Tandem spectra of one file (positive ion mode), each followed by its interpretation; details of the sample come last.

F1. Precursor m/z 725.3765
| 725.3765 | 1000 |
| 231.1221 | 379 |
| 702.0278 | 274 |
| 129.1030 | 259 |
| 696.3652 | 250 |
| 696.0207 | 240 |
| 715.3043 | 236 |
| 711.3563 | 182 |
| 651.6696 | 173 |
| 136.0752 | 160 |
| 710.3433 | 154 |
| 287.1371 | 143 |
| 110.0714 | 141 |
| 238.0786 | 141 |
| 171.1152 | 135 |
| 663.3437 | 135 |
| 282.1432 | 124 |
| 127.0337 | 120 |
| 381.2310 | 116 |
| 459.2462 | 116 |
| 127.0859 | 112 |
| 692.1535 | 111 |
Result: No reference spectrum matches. No confident formula. By mass alone: 129.1030 C6H13N2O+, 110.0714 C5H8N3+. Often a marker: 110.0714 (histidine immonium); isomers are possible. The spectrum may be mixed. Retention time: 675 s. Collision energy 15.

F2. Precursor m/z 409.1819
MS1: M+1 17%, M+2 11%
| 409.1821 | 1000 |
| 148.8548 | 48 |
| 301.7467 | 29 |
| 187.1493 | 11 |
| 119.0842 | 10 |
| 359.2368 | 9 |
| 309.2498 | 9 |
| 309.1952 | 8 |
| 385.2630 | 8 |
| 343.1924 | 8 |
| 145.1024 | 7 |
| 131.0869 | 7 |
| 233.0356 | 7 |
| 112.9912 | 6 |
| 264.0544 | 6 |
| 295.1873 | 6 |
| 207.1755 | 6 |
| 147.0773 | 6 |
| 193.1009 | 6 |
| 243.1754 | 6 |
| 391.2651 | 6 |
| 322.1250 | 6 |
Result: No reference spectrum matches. No confident formula. By mass alone: 147.0773 C5H11N2O3+, 145.1024 C11H13+. Retention time: 122 s. Collision energy 15.

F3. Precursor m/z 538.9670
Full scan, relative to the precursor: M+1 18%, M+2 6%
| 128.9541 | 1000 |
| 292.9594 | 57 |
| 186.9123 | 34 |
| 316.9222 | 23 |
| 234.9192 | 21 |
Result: Likely inorganic or metal-containing ion. Retention time: 701 s. Collision energy 15.

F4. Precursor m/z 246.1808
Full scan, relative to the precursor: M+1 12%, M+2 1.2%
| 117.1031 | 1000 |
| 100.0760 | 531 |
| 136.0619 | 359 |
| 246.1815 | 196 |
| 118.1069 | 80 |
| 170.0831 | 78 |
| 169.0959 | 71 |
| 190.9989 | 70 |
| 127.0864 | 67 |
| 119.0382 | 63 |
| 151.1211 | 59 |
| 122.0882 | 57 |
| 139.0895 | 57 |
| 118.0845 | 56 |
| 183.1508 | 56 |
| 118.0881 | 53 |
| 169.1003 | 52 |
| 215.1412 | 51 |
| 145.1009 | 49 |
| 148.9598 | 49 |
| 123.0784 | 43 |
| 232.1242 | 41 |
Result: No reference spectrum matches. No confident formula. By mass alone: 117.1031 C5H13N2O+, 100.0760 C5H10NO+. Retention time: 251 s. Collision energy 15.

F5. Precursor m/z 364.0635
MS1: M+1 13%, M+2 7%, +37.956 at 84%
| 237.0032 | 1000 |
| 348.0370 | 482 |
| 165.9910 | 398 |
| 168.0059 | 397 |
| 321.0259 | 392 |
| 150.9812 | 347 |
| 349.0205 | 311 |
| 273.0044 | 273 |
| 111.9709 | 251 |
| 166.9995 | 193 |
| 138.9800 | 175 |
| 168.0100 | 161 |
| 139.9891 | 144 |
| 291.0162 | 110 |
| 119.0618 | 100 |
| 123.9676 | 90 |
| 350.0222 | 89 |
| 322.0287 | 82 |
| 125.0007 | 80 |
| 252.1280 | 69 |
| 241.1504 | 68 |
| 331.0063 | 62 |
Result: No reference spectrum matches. No confident formula. Retention time: 633 s. Collision energy 15.

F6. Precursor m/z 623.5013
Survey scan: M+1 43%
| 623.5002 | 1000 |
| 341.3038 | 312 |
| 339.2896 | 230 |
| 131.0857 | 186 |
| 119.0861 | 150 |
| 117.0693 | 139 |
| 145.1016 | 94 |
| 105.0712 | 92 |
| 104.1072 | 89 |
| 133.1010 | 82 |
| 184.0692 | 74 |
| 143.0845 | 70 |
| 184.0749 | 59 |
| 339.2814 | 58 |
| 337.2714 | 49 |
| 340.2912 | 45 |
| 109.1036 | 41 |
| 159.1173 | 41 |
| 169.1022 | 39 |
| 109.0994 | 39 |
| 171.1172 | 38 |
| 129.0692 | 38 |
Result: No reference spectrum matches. No confident formula. By mass alone: 171.1172 C13H15+, 169.1022 C13H13+, 159.1173 C12H15+, 145.1016 C11H13+, 133.1010 C10H13+, 131.0857 C10H11+, 119.0861 C9H11+, 104.1072 C5H14NO+. Often a marker: 104.1072 (choline); isomers are possible. Retention time: 114 s. Collision energy 15.

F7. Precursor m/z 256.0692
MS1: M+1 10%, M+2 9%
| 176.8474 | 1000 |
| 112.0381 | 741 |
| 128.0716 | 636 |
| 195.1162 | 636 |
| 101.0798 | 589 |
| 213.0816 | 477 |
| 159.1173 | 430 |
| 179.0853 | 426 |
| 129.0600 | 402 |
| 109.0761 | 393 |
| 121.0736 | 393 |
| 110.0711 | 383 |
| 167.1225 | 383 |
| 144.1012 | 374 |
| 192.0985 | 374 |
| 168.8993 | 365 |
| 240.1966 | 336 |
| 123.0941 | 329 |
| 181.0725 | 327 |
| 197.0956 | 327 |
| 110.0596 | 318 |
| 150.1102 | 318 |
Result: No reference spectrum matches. No confident formula. By mass alone: 110.0711 C5H8N3+, 109.0761 C6H9N2+. Often a marker: 110.0711 (histidine immonium); isomers are possible. Retention time: 530 s. Collision energy 15.

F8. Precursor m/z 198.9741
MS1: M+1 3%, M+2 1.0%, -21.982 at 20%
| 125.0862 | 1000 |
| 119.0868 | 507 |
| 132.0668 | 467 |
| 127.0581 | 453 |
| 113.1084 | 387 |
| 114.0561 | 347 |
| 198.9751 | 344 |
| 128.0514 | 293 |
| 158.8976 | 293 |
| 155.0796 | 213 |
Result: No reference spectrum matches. No confident formula. Retention time: 688 s. Collision energy 15.

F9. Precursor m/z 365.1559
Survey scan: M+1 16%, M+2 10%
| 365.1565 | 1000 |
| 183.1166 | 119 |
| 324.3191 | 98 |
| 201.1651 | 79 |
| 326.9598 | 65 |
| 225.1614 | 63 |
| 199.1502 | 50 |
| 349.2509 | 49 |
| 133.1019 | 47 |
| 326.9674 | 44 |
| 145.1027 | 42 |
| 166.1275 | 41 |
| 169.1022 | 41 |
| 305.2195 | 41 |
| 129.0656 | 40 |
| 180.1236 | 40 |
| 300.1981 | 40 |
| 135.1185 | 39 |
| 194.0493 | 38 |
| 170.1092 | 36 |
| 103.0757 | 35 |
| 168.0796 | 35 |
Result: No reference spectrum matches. No confident formula. By mass alone: 169.1022 C13H13+, 133.1019 C10H13+, 129.0656 C5H9N2O2+, 103.0757 C5H11O2+. Retention time: 186 s. Collision energy 15.

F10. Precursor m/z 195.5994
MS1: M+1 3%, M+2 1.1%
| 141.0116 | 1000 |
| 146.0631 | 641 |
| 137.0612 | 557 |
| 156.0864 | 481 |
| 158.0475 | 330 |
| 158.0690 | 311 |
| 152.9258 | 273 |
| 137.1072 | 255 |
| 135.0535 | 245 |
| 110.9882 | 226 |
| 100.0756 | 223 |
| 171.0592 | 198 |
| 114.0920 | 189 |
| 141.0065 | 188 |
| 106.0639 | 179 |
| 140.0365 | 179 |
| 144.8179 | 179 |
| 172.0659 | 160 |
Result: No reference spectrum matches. No confident formula. Retention time: 451 s. Collision energy 15.

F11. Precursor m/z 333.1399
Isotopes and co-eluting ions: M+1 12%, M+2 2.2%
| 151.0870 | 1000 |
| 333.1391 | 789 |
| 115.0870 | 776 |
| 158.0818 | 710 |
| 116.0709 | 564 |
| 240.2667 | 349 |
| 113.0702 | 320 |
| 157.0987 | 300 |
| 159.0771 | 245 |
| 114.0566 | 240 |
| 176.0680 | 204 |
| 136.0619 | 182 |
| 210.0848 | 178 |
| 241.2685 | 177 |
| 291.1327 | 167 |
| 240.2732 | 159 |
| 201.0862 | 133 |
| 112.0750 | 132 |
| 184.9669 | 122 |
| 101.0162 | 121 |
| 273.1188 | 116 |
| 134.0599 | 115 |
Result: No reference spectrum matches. Formula candidates: C12H21N4O7+ (score 0.08, explains 54%). By mass alone: 159.0771 C6H11N2O3+, 158.0818 C7H12NO3+, 151.0870 C8H11N2O+, 116.0709 C5H10NO2+, 115.0870 C5H11N2O+. Retention time: 665 s. Collision energy 15.

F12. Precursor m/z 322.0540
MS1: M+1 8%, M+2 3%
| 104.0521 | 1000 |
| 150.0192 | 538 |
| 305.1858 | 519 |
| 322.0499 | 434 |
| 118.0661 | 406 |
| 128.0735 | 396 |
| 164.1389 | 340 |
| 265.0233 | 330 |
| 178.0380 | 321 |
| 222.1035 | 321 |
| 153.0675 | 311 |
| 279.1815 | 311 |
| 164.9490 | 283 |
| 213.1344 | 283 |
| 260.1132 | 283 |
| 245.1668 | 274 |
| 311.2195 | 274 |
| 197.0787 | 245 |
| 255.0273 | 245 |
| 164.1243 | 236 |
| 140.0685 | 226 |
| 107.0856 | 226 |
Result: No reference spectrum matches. No confident formula. By mass alone: 118.0661 C8H8N+, 107.0856 C8H11+. Retention time: 458 s. Collision energy 15.

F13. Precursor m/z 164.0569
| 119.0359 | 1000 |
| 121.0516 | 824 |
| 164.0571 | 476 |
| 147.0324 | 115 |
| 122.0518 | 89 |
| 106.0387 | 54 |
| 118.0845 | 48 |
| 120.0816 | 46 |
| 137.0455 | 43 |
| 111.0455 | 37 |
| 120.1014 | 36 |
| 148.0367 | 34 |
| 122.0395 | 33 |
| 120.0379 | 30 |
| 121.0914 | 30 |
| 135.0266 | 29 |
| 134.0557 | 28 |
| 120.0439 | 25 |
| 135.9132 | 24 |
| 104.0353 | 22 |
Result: Ion C6H6N5O+, likely [M+H]+ of C6H5N5O; structure open. Retention time: 682 s. Collision energy 15.
Chance of each structure for C6H5N5O [M+H]+: 17% Pterin, Nc1nc(O)c2nccnc2n1; 83% other
Assigned peaks: m/z 119.0359 C5H3N4+; m/z 121.0516 C5H5N4+; m/z 137.0455 C5H5N4O+; m/z 164.0571 C6H6N5O+ (precursor)

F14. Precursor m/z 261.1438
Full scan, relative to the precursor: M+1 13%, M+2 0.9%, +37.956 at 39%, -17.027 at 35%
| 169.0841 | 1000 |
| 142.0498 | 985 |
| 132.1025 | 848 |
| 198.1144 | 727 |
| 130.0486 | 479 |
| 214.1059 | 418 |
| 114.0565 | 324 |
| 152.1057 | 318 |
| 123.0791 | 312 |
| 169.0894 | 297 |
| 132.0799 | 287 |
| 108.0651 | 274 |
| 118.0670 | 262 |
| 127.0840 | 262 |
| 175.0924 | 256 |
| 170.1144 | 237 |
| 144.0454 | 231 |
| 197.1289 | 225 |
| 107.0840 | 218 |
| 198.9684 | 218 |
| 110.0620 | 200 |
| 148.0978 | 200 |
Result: Tentative composition C11H21N2O5+. This spectrum alone may not be enough to confirm it. Retention time: 572 s. Collision energy 15.

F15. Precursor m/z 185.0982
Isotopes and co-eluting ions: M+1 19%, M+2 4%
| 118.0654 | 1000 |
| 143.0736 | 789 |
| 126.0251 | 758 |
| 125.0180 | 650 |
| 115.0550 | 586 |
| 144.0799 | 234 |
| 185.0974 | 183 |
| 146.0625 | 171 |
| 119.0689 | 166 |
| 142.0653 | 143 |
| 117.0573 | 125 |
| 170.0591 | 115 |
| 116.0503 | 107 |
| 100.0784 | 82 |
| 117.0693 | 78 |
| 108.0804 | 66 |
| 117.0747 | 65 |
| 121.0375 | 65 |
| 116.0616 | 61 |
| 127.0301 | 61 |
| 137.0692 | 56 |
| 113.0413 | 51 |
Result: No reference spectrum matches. No confident formula. Neutral losses: C3H9N to 126.0251. By mass alone: 115.0550 C9H7+. Retention time: 409 s. Collision energy 15.

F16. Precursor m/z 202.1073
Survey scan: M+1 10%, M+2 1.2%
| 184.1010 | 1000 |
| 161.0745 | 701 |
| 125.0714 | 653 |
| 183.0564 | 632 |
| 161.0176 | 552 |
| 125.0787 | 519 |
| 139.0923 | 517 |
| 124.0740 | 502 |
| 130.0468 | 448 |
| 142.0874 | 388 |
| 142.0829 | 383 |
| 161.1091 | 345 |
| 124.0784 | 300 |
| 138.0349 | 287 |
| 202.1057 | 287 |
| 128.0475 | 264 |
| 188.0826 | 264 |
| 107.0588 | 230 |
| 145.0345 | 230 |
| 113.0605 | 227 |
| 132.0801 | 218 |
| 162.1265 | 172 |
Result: The ion is C9H16NO4+. This scan alone may not settle the call. Much of the strong signal is not assigned to this ion. Retention time: 678 s. Collision energy 15.

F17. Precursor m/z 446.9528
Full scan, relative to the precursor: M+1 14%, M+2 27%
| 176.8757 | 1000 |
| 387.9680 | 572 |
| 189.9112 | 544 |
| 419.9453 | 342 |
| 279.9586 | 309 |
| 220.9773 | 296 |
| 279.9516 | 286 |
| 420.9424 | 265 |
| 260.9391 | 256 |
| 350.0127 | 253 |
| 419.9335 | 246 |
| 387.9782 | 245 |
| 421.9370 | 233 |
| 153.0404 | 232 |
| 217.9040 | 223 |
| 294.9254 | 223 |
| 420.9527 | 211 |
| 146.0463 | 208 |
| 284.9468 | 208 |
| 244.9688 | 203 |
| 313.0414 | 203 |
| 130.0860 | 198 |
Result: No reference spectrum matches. No confident formula. Neutral losses: HCN to 419.9453. Retention time: 612 s. Collision energy 15.

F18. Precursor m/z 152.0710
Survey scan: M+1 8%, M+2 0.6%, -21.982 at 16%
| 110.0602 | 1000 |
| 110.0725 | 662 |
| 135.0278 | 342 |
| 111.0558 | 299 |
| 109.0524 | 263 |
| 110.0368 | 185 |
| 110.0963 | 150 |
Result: The ion is C8H10NO2+. This scan alone may not settle the call. Retention time: 518 s. Collision energy 15.
Chance of each structure for C8H9NO2 [M+H]+: 16% Acetaminophen, CC(=O)Nc1ccc(O)cc1; 84% other
Assigned peaks: m/z 109.0524 C6H7NO+•; m/z 110.0368 C6H6O2+•; m/z 110.0602 C6H8NO+

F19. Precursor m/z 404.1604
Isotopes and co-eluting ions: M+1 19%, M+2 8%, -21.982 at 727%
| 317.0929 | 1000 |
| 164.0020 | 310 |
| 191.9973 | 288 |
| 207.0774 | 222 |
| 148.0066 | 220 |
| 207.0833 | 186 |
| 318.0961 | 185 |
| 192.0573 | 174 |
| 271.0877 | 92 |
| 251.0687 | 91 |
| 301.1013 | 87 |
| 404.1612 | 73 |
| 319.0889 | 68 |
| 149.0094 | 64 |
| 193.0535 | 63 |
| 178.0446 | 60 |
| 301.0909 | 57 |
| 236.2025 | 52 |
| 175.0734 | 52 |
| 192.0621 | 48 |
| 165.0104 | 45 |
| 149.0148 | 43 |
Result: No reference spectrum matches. Formula candidates: C18H27N3NaO4S+ (score 0.24, explains 91%). Retention time: 419 s. Collision energy 15.

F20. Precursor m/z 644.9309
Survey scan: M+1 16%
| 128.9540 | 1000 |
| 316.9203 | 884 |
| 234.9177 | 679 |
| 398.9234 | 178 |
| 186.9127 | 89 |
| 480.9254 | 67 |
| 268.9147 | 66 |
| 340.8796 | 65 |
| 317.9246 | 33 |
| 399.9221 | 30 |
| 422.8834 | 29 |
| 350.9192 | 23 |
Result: Likely inorganic or metal-containing ion. Retention time: 699 s. Collision energy 15.

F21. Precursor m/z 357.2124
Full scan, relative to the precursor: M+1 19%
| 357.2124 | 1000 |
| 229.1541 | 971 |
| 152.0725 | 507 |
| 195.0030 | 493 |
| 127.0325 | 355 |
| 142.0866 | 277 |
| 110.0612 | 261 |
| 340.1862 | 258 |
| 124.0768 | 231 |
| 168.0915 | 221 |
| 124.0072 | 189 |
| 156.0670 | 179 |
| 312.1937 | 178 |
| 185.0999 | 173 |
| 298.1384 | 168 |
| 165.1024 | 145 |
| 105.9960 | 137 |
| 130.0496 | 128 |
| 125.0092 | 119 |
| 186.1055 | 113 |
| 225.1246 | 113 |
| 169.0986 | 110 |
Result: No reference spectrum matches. No confident formula. Neutral losses: CH3NO to 312.1937. By mass alone: 142.0866 C7H12NO2+, 130.0496 C5H8NO3+, 124.0768 C7H10NO+, 110.0612 C6H8NO+. Retention time: 683 s. Collision energy 15.

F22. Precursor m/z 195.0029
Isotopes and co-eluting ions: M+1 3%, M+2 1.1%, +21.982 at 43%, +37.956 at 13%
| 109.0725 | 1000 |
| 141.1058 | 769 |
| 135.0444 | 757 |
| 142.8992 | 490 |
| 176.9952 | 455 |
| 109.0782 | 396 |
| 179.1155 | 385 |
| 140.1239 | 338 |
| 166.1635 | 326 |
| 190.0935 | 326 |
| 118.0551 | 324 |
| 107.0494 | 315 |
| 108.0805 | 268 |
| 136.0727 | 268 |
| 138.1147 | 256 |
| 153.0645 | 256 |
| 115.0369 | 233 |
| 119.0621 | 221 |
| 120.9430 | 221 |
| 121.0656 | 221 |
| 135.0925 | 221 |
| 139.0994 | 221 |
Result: Tentative composition C3H9NaO6P+. This spectrum alone may not be enough to confirm it. Much of the strong signal is not assigned to this ion. Retention time: 686 s. Collision energy 15.

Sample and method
Acquired on: Waters SYNAPT G2-S
